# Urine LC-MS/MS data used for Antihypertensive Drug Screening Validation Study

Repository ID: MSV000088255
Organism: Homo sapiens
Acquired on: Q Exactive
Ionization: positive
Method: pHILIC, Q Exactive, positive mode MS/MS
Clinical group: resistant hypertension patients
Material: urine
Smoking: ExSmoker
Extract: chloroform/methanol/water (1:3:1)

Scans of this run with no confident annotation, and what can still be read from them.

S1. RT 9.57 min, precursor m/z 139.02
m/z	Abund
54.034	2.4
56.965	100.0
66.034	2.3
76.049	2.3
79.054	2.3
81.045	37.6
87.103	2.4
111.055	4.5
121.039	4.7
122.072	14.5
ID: Unassigned.

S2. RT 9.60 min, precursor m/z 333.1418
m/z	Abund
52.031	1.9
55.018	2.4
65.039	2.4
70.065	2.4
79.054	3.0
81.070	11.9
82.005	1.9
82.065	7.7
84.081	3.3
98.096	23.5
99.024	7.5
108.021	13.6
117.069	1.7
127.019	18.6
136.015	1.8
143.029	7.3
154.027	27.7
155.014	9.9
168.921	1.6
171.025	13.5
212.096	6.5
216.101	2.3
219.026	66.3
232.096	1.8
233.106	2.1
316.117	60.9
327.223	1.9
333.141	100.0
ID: Small ions: 98.096 C6H12N+, 82.065 C5H8N+, 81.070 C6H9+.

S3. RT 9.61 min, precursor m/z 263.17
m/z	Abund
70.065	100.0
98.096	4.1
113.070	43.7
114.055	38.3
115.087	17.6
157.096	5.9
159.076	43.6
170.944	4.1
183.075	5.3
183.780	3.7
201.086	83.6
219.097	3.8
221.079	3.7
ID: Small ions: 115.087 C5H11N2O+, 114.055 C5H8NO2+, 113.070 C5H9N2O+, 70.065 C4H8N+. Possible markers: 70.065 (proline immonium).
